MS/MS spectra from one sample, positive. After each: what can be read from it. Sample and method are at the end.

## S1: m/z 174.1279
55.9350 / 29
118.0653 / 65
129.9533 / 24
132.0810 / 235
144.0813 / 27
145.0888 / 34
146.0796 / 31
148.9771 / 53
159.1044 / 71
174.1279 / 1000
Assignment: [M+H]+ of C12H15N, probably 2,2,4-Trimethyl-1,2-dihydroquinoline, CC1=CC(C)(C)Nc2ccccc21. Confidence 0.88. tR 5.5 min.
Peaks: 118.0653 C8H8N+ (C4H8 lost); 132.0810 C9H10N+ (C3H6 lost); 144.0813 C10H10N+ (C2H6 lost); 145.0888 C10H11N+•; 159.1044 C11H13N+•; 174.1279 precursor
Possible structures for C12H15N [M+H]+ (probability): 2,2,4-Trimethyl-1,2-dihydroquinoline, CC1=CC(C)(C)Nc2ccccc21 (0.88); something else (0.12)

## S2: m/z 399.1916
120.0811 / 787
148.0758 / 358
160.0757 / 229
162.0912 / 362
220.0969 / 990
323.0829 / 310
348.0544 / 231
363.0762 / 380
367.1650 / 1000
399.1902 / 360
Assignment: Tentative composition C22H27N2O5+. Confidence 0.55. tR 4.8 min.
Peaks: 120.0811 C8H10N+; 148.0758 C9H10NO+; 160.0757 C10H10NO+; 162.0912 C10H12NO+; 220.0969 C12H14NO3+; 367.1650 C21H23N2O4+ (CH4O lost); 399.1902 precursor

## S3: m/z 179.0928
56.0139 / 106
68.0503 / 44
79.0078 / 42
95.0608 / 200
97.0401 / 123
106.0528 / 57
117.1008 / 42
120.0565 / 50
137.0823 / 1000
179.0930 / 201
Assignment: Ion C8H11N4O+, likely [M+H]+ of C8H10N4O; structure open. Confidence 0.89. tR 11.0 min.
Peaks: 56.0139 C2H2NO+; 68.0503 C4H6N+; 95.0608 C5H7N2+ (C3H4N2O lost); 97.0401 C4H5N2O+ (C4H6N2 lost); 120.0565 C6H6N3+ (C2H5NO lost); 137.0823 C6H9N4+ (C2H2O lost); 179.0930 precursor

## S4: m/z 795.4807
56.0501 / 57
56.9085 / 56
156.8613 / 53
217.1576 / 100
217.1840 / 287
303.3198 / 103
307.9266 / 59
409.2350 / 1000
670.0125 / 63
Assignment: Tentatively Bufalin, CC12CCC(O)CC1CCC1C2CCC2(C)C(c3ccc(=O)oc3)CCC12O (C24H34O4, [2M+Na]+). Class: Steroids and steroid derivatives. This ion alone may not settle the call. Confidence 0.66. tR 8.0 min.
Peaks: 409.2350 C24H34NaO4+

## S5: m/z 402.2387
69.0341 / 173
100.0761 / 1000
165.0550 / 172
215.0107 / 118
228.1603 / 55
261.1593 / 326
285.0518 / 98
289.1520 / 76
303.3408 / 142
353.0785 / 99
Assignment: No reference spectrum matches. No formula scored well. Low-mass fragments fit 100.0761 C5H10NO+. tR 7.6 min.

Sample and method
Mass spectrometer: Q Exactive HF
Preparation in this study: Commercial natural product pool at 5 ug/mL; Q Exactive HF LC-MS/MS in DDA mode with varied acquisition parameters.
Dose: 5 ug/mL
Material: commercial natural products pool
Method: DDA, microscans 1
Data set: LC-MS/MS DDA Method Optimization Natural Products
